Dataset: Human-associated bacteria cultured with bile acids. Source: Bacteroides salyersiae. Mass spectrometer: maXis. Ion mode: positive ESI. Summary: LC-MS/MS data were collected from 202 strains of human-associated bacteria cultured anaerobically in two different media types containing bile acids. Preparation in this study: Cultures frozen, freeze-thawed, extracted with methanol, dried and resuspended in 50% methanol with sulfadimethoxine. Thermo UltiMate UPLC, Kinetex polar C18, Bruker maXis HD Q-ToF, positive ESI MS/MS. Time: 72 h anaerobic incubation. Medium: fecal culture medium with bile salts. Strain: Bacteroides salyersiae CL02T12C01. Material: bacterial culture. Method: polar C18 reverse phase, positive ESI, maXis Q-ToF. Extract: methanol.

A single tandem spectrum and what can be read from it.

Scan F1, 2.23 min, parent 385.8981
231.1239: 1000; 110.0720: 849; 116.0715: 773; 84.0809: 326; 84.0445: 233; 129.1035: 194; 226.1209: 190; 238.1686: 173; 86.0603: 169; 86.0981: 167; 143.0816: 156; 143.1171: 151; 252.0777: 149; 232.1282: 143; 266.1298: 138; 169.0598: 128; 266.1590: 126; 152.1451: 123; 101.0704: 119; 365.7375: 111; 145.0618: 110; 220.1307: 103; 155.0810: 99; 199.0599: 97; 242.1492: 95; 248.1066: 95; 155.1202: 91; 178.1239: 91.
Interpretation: Fragments with one fitting formula: 155.0810 C7H11N2O2+, 143.0816 C6H11N2O2+, 101.0704 C4H9N2O+, 86.0603 C4H8NO+, 84.0809 C5H10N+, 84.0445 C4H6NO+.
